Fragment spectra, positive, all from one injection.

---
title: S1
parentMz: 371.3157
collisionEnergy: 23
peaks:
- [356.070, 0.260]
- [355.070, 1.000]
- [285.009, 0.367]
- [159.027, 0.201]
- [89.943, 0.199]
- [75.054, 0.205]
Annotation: Reads as siloxane background ion. Retention 345 s.

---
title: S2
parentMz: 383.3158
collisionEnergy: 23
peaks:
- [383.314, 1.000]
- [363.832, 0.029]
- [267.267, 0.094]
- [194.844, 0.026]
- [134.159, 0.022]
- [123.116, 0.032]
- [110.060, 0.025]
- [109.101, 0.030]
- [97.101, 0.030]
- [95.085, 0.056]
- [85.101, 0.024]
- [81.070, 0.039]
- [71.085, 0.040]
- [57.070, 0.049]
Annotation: Ion formula probably C23H43O4+. Retention 351 s.
Peaks:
  57.070 C4H9+
  71.085 C5H11+
  81.070 C6H9+
  85.101 C6H13+
  95.085 C7H11+
  97.101 C7H13+
  109.101 C8H13+
  123.116 C9H15+
  383.314 C23H43O4+ precursor

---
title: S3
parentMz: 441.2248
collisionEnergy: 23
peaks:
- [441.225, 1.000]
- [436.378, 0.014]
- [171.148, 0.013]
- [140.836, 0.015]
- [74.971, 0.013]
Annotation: Ion formula probably C24H34NaO6+. This scan alone may not settle the call. The spectrum may be mixed. Retention 348 s.

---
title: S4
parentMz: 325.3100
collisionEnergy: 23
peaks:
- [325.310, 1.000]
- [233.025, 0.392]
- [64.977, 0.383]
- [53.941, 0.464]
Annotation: Ion formula probably C21H41O2+. This ion alone may not settle the call. Retention 350 s.

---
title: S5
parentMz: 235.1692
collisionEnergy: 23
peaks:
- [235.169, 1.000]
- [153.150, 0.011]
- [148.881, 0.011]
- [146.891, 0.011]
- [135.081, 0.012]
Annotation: Ion formula probably C15H23O2+. Retention 348 s.

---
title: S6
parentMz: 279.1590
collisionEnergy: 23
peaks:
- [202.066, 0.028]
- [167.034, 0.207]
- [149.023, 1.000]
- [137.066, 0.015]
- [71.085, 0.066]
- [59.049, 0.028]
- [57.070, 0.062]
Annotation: [M+H]+ of C16H22O4; a weak lead is MEHP, CCCCC(CC)COC(=O)c1ccccc1C(=O)O or something close to it. Class: Benzene and substituted derivatives. Retention 353 s.
Structure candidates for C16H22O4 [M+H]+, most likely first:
  MEHP, CCCCC(CC)COC(=O)c1ccccc1C(=O)O 0.33
  Octyl hydrogen phthalate, CCCCCCCCOC(=O)c1ccccc1C(=O)O 0.04
  none of these 0.63
Peaks:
  57.070 C4H9+
  71.085 C5H11+
  149.023 C8H5O3+
  167.034 C8H7O4+

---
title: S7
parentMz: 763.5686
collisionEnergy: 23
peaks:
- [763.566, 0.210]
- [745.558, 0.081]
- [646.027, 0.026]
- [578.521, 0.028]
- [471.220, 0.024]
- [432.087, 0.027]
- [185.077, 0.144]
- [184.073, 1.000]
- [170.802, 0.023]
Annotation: Probably PS O-35:1, C41H80NO9P, as [M+H]+. What was isolated is the M+1 isotope of that ion. Retention 352 s.

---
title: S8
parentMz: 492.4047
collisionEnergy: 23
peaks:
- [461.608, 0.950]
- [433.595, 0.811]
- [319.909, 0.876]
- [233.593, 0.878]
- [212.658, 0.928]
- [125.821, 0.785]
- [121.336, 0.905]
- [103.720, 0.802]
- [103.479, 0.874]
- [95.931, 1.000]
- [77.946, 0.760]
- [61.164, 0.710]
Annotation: Ion formula probably C30H54NO4+. This scan alone may not settle the call. Some main peaks are unassigned, so the spectrum may be mixed. Retention 348 s.

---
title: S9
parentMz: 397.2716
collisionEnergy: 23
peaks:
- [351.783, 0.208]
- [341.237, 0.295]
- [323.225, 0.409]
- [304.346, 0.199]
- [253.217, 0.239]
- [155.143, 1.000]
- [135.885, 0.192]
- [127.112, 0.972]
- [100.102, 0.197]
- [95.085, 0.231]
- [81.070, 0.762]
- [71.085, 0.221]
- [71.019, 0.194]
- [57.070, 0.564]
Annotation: Ion formula probably C21H42KO4+. This ion alone may not settle the call. Retention 343 s.
Peaks:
  57.070 C4H9+
  71.085 C5H11+
  81.070 C6H9+
  95.085 C7H11+
  127.112 C8H15O+
  155.143 C10H19O+
  253.217 C16H29O2+

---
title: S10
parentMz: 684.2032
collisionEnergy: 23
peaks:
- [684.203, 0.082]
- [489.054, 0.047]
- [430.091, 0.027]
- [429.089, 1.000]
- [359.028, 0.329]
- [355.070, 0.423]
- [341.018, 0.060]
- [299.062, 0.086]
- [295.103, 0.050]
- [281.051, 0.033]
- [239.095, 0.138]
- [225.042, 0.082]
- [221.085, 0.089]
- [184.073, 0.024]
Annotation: Reads as siloxane background ion. Retention 352 s.

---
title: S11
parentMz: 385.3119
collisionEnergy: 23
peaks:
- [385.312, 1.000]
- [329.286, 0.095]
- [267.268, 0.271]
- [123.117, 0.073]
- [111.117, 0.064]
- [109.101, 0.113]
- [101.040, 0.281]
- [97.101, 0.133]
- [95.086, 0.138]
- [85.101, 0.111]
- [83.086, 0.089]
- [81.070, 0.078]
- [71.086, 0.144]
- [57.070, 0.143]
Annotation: Formula: undetermined. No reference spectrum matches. Retention 339 s.

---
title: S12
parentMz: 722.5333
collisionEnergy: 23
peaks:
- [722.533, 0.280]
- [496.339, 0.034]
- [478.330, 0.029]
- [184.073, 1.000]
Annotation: A weak lead: PC 30:0;O, C38H76NO9P, [M+H]+. Retention 354 s.
Peaks:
  184.073 C5H15NO4P+
  722.533 C38H77NO9P+ precursor

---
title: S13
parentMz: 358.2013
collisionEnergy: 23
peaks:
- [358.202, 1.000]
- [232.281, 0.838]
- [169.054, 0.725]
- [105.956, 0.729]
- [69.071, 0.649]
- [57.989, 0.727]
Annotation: Ion formula probably C21H28NO4+. This scan alone may not settle the call. Retention 354 s.

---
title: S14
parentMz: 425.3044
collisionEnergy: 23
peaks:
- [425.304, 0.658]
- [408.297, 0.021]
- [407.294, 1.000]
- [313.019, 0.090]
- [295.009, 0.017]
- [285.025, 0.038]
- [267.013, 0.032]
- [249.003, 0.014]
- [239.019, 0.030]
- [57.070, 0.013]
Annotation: Ion formula probably C28H41O3+. This scan alone may not settle the call. Retention 340 s.
Structure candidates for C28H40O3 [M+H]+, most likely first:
  9alpha,11alpha-dihydroxyergosta-4,6,8(14),22-tetraen-3-one, CC(C)C(C)C=CC(C)C1CCC2=C3C=CC4=CC(=O)CCC4(C)C3(O)C(O)CC21C 0.12
  9alpha,15alpha-dihydroxyergosta-4,6,8(14),22-tetraene-3-one, CC(C)C(C)C=CC(C)C1CC(O)C2=C3C=CC4=CC(=O)CCC4(C)C3(O)CCC21C 0.05
  none of these 0.83
Peaks:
  407.294 C28H39O2+ (H2O lost)
  425.304 C28H41O3+ precursor

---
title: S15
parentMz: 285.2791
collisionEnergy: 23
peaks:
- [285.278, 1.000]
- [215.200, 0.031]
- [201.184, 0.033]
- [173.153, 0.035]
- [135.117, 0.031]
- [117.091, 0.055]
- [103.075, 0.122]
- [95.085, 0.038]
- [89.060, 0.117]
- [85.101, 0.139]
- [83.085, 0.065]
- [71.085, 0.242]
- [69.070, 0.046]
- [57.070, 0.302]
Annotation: [M+H]+ of C18H36O2; a weak lead is stearic acid, CCCCCCCCCCCCCCCCCC(=O)O or something close to it. Class: Fatty Acyls. The spectrum may be mixed. Retention 338 s.
Structure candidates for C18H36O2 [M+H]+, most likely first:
  stearic acid, CCCCCCCCCCCCCCCCCC(=O)O 0.51
  ethyl hexadecanoate, CCCCCCCCCCCCCCCC(=O)OCC 0.06
  none of these 0.43
Peaks:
  57.070 C4H9+
  69.070 C5H9+
  71.085 C5H11+
  83.085 C6H11+
  85.101 C6H13+
  95.085 C7H11+
  103.075 C5H11O2+
  117.091 C6H13O2+
  135.117 C10H15+
  173.153 C10H21O2+
  201.184 C12H25O2+ (C6H12 lost)
  215.200 C13H27O2+ (C5H10 lost)
  285.278 C18H37O2+ precursor

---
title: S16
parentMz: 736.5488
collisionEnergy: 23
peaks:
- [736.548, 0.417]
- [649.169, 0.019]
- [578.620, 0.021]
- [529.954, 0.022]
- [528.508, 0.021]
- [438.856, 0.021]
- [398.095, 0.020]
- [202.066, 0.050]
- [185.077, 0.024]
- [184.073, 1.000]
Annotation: Probably PS O-33:0, C39H78NO9P, as [M+H]+. Retention 351 s.
Peaks:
  184.073 C5H15NO4P+
  202.066 C15H8N+
  736.548 C39H79NO9P+ precursor

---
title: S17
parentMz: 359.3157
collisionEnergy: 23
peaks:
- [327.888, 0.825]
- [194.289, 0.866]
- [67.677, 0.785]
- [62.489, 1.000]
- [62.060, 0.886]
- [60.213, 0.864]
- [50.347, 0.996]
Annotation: Ion formula C21H43O4+; adduct and structure open. This ion alone may not settle the call. Some main peaks are unassigned, so the spectrum may be mixed. Retention 350 s.

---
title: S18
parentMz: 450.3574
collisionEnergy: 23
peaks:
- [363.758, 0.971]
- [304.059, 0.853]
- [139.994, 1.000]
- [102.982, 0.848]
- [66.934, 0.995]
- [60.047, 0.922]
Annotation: Ion formula probably C27H48NO4+. This scan alone may not settle the call. Retention 344 s.

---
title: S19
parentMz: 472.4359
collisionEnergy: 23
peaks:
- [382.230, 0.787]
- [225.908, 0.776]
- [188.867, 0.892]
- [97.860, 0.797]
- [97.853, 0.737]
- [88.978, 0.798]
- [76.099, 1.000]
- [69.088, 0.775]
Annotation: Ion formula probably C28H58NO4+. This scan alone may not settle the call. Some main peaks are unassigned, so the spectrum may be mixed. Retention 353 s.

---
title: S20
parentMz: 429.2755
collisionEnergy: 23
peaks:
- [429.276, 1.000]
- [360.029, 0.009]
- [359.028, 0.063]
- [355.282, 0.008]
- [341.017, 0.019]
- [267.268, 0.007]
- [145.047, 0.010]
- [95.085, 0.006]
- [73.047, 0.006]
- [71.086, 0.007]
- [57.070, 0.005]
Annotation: Reads as siloxane background ion. Retention 337 s.

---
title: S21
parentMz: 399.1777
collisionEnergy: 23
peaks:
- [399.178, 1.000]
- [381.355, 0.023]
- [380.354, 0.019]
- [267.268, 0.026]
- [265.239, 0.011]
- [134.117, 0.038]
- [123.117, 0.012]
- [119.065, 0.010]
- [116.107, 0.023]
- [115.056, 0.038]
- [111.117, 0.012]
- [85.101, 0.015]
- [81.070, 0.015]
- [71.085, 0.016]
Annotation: Formula: undetermined. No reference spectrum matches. Retention 343 s.

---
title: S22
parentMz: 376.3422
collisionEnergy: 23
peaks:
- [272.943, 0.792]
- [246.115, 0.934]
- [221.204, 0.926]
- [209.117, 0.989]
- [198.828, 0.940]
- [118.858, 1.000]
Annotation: Ion formula probably C21H46NO4+. This scan alone may not settle the call. Some main peaks are unassigned, so the spectrum may be mixed. Retention 339 s.

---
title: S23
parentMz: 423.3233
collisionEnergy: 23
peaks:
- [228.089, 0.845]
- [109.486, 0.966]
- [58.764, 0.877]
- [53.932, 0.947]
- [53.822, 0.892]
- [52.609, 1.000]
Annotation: Ion formula probably C27H44NaO2+. This ion alone may not settle the call. Some main peaks are unassigned, so the spectrum may be mixed. Retention 348 s.

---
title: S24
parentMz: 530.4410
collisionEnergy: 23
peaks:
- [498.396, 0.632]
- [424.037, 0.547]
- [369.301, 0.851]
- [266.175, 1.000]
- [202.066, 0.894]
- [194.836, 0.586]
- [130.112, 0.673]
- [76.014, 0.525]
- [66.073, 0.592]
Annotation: Ion formula probably C30H60NO6+. Retention 344 s.

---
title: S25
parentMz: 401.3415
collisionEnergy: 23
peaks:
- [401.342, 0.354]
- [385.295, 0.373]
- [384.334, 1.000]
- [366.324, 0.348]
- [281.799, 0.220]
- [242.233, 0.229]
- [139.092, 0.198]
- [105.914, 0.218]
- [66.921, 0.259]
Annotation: Ion formula C27H45O2+; adduct and structure open. This scan alone may not settle the call. Some main peaks are unassigned, so the spectrum may be mixed. Retention 347 s.

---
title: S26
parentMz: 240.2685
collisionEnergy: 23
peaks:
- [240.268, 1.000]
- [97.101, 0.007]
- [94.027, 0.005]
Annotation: Ion formula C16H34N+; adduct and structure open. This scan alone may not settle the call. Retention 346 s.
Peaks:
  97.101 C7H13+
  240.268 C16H34N+ precursor

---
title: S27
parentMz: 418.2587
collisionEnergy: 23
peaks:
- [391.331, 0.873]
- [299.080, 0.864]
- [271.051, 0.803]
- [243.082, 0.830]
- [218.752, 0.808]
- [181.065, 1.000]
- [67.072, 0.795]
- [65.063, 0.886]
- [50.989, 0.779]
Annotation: Ion formula probably C24H36NO5+. Some main peaks are unassigned, so the spectrum may be mixed. Retention 346 s.

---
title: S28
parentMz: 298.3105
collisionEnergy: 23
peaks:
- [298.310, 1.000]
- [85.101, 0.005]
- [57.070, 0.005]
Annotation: Ion formula C19H40NO+; adduct and structure open. This scan alone may not settle the call. Retention 354 s.
Peaks:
  57.070 C4H9+
  85.101 C6H13+
  298.310 C19H40NO+ precursor

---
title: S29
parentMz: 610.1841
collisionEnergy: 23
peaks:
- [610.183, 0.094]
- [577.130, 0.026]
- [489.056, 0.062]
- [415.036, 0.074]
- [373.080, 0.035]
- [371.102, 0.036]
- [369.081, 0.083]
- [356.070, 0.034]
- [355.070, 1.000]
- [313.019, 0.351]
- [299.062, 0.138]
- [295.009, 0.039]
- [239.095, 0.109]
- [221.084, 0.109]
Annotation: Reads as siloxane background ion. Retention 342 s.

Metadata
Species: Homo sapiens
Acquired on: Thermo Orbitrap Exploris 240
Study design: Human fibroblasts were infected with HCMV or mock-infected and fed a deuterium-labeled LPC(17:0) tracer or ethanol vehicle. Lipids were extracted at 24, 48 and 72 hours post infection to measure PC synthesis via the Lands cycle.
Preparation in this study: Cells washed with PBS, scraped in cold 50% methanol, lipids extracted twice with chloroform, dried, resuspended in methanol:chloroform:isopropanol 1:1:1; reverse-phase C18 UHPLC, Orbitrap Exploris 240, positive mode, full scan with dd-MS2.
Treatment: mock infection
Time: 72 hours post infection
Material: cultured fibroblast cells
Strain: HFF-hTERT fibroblasts
Study: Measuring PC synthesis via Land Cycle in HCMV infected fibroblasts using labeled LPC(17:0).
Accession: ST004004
